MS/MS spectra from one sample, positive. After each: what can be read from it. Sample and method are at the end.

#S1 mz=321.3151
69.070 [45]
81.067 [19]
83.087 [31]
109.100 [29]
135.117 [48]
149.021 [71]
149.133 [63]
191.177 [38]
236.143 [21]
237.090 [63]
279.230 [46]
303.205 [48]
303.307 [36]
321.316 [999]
C22H41O+; most likely C22H40O as [M+H]+. No structure assigned. Observed at 4.6 min.

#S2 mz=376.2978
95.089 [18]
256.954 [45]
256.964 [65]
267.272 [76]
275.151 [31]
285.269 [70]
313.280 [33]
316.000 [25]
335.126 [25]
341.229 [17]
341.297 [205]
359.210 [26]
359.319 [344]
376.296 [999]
The ion is C22H43KNO+. This ion alone may not settle the call. Observed at 4.6 min.

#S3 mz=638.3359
223.051 [44] = C11H12O3P+
271.205 [48] = C19H27O+
279.114 [58] = C15H20O3P+
335.176 [83]
453.122 [92] = C21H27O7P2+
509.184 [265] = C25H35O7P2+
565.247 [275] = C29H43O7P2+ loss of C4H11N
621.309 [999] = C33H51O7P2+ loss of NH3
638.336 [157] = C33H54NO7P2+ precursor
Tentative composition C33H54NO7P2+. Observed at 4.6 min.
Candidates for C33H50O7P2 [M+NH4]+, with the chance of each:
CC(C)(C)c1ccc(OP2OCC3(CO2)COP(=O)(Oc2ccc(C(C)(C)C)cc2C(C)(C)C)OC3)c(C(C)(C)C)c1 (0.39)
none of these (0.61)

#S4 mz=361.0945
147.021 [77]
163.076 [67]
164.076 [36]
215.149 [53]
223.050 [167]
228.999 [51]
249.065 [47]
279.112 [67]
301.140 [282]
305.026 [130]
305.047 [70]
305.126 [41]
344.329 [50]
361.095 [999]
No annotation. Observed at 4.6 min.

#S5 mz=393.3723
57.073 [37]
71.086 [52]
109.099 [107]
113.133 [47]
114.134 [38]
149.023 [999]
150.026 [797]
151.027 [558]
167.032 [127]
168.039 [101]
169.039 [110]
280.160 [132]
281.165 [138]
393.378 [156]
Tentative composition C26H49O2+. This ion alone may not settle the call. Some main peaks are unassigned, so the spectrum may be mixed. Observed at 4.6 min.

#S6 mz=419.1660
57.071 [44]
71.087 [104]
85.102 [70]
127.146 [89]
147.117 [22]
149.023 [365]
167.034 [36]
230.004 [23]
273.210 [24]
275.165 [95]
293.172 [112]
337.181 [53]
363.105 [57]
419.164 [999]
Neutral losses: C4H8 to 363.105. Low-mass fragments fit 147.117 C11H15+, 85.102 C6H13+. Observed at 4.6 min.

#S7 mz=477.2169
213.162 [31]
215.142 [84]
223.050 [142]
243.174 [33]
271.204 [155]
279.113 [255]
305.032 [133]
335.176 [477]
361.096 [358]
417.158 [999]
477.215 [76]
Formula candidates: C31H29N2O3+ (score 0.08, explains 94%). Observed at 4.7 min.

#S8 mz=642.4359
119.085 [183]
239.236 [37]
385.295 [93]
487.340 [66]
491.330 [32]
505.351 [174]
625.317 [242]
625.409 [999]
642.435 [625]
Neutral losses: NH3 to 625.409. Formula candidates: C38H60NO7+ (score 0.73, explains 65%). The first would be C38H56O7 as [M+NH4]+. Under C38H60NO7+: fragment formulas: 625.409 C38H57O7+, 505.351 C30H49O6+, 487.340 C30H47O5+, 385.295 C22H41O5+, 119.085 C9H11+. Observed at 4.7 min.

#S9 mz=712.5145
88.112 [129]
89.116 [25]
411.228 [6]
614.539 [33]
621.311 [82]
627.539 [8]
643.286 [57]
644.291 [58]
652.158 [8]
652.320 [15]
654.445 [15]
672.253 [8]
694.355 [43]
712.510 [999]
Neutral losses: H3PO4 to 614.539. Low-mass fragments fit 88.112 C5H14N+. Observed at 4.7 min.

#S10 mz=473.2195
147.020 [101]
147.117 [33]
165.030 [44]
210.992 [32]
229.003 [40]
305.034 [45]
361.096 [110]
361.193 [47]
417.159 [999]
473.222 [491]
Formula candidates: C23H39O6P2+ (score 0.16, explains 94%). Observed at 4.7 min.

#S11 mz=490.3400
305.130 [91] = C17H22O3P+
361.193 [425] = C21H30O3P+
417.253 [299] = C25H38O3P+ loss of C4H11N
473.314 [999] = C29H46O3P+ loss of NH3
Tentative composition C29H49NO3P+. Observed at 4.7 min.
Candidates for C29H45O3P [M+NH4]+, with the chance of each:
bis(2,4-ditert-butylphenyl) methyl phosphite, COP(Oc1ccc(C(C)(C)C)cc1C(C)(C)C)Oc1ccc(C(C)(C)C)cc1C(C)(C)C (0.30)
CC(C)(C)c1ccc(OP(C)(=O)Oc2ccc(C(C)(C)C)cc2C(C)(C)C)c(C(C)(C)C)c1 (0.11)
none of these (0.59)

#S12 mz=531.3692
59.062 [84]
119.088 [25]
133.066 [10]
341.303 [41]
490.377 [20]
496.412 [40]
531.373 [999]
Tentative composition C31H52N2O3P+. This ion alone may not settle the call. Observed at 4.7 min.

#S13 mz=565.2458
215.142 [24] = C15H19O+
223.053 [110]
271.208 [44]
279.115 [80]
335.176 [53]
397.063 [30]
413.326 [25]
431.336 [25]
453.120 [145] = C21H27O7P2+
509.188 [565] = C25H35O7P2+ loss of C4H8
565.248 [999] = C29H43O7P2+ precursor
Tentative composition C29H43O7P2+. Observed at 4.7 min.

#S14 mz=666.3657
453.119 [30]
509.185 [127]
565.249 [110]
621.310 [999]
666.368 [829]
Neutral losses: C2H7N to 621.310. Formula candidates: C35H58NO7P2+ (score 0.08, explains 100%). Observed at 4.7 min.

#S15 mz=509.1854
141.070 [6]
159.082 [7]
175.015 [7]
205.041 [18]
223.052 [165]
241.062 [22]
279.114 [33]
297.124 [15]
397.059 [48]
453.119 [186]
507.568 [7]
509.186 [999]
Reads as metal adduct ion. Observed at 4.7 min.

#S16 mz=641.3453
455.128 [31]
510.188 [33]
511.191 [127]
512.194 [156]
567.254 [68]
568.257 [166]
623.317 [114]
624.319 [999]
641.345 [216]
Neutral losses: NH3 to 624.319. Formula candidates: C28H53N2O14+ (score 0.10, explains 90%). Observed at 4.7 min.

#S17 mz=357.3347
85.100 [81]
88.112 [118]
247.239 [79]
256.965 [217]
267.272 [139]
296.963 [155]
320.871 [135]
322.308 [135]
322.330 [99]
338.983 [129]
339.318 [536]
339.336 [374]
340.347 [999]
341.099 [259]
The ion is C22H45O3+. This scan alone may not settle the call. Observed at 5.0 min.

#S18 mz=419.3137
57.072 [37]
71.087 [99]
85.102 [67] = C6H13+
127.148 [98] = C9H19+
149.023 [600] = C8H5O3+
167.034 [19]
275.164 [176] = C17H23O3+
293.175 [67] = C17H25O4+
419.315 [999] = C26H43O4+ precursor
Likely Diisononyl phthalate, CC(C)CCCCCCOC(=O)c1ccccc1C(=O)OCCCCCCC(C)C or a close isomer (C26H42O4, [M+H]+). Class: Benzene and substituted derivatives. Observed at 5.0 min.
Candidates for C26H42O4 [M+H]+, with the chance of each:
Diisononyl phthalate, CC(C)CCCCCCOC(=O)c1ccccc1C(=O)OCCCCCCC(C)C (0.76)
Bis(3,5,5-trimethylhexyl) phthalate, CC(CCOC(=O)c1ccccc1C(=O)OCCC(C)CC(C)(C)C)CC(C)(C)C (0.08)
none of these (0.16)

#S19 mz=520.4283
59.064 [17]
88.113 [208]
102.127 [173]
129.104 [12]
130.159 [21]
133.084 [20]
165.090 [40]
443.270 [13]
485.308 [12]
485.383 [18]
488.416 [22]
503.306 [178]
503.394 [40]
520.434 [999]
Low-mass fragments fit 130.159 C8H20N+, 102.127 C6H16N+, 88.113 C5H14N+. Observed at 5.0 min.

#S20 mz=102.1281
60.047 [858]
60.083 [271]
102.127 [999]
Tentative composition C6H16N+. Observed at 5.0 min.

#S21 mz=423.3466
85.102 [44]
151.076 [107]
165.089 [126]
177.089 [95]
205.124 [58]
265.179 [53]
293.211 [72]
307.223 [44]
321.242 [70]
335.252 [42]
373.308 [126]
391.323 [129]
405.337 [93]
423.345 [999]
Tentative composition C26H47O4+. Observed at 5.0 min.

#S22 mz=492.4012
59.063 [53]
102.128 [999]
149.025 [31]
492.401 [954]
Tentative composition C30H54NO4+. Observed at 5.0 min.

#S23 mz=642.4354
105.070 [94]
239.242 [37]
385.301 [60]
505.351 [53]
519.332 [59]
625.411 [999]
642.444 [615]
Neutral losses: NH3 to 625.411. Formula candidates: C38H60NO7+ (score 0.69, explains 67%). The first would be C38H56O7 as [M+NH4]+. Under C38H60NO7+: assigned ions: 625.411 C38H57O7+, 519.332 C30H47O7+, 505.351 C30H49O6+, 105.070 C8H9+. Observed at 5.0 min.

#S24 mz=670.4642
119.087 [84]
135.078 [24]
239.237 [81] = C16H31O+
367.277 [41]
385.291 [200] = C22H41O5+
501.354 [124] = C31H49O5+
519.364 [330] = C31H51O6+
625.413 [102]
625.463 [20]
653.444 [583] = C40H61O7+ loss of NH3
670.466 [999] = C40H64NO7+ precursor
Tentative composition C40H64NO7+. Observed at 5.0 min.

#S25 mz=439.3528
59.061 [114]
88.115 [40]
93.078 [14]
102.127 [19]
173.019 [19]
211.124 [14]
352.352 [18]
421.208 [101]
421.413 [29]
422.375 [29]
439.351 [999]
Low-mass fragments fit 102.127 C6H16N+, 59.061 C2H7N2+. Observed at 5.1 min.

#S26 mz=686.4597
149.023 [223] = C8H5O3+
167.033 [78] = C8H7O4+
205.084 [74] = C12H13O3+
261.149 [47] = C16H21O3+
279.159 [343] = C16H23O4+
391.283 [999] = C24H39O4+
645.302 [106]
686.458 [74] = C40H64NO8+ precursor
Tentative composition C40H64NO8+. This ion alone may not settle the call. Observed at 5.1 min.

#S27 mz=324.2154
86.095 [33]
113.058 [18]
121.026 [34]
149.023 [588] = C8H5O3+
205.085 [241]
223.111 [26]
279.089 [33]
279.156 [568] = C16H23O4+ loss of C2H7N
289.166 [38]
307.271 [52]
324.217 [999] = C18H30NO4+ precursor
Tentative composition C18H30NO4+. This spectrum alone may not be enough to confirm it. Observed at 5.1 min.
Candidates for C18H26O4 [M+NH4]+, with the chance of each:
Dipentyl phthalate, CCCCCOC(=O)c1ccccc1C(=O)OCCCCC (0.21)
none of these (0.79)

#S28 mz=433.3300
57.072 [43]
71.086 [127] = C5H11+
85.102 [115] = C6H13+
99.117 [27] = C7H15+
127.148 [60] = C9H19+
141.165 [81]
149.022 [352] = C8H5O3+
275.163 [100] = C17H23O3+
289.180 [95] = C18H25O3+
293.178 [41]
307.185 [39]
345.301 [17] = C20H41O4+ loss of C7H4
416.209 [20]
433.332 [999] = C27H45O4+ precursor
C27H45O4+; most likely C27H44O4 as [M+H]+. No structure assigned. Class: Benzene and substituted derivatives. Observed at 5.1 min.
Candidates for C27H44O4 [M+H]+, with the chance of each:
2-O-decyl 1-O-nonyl benzene-1,2-dicarboxylate, CCCCCCCCCCOC(=O)c1ccccc1C(=O)OCCCCCCCCC (0.30)
CC(C)CCCCCCCOC(=O)c1ccccc1C(=O)OCCCCCCC(C)C (0.03)
CC(CCCOC(=O)c1ccccc1C(=O)OCCC(C)CC(C)(C)C)CC(C)(C)C (in silico) (0.03)
none of these (0.64)

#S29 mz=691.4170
301.140 [300] = C16H22NaO4+
413.265 [999]
691.411 [601] = C40H60NaO8+ precursor
Tentative composition C40H60NaO8+. This scan alone may not settle the call. Observed at 5.1 min.

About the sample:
Species: Mus musculus
Study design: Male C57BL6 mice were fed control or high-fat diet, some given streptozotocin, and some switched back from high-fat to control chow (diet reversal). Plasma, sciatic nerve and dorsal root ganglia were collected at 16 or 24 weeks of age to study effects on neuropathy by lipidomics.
Sample metadata: strain: C57BL/6; material: sciatic nerve; time: 24 weeks of age; treatment: high-fat diet
Study: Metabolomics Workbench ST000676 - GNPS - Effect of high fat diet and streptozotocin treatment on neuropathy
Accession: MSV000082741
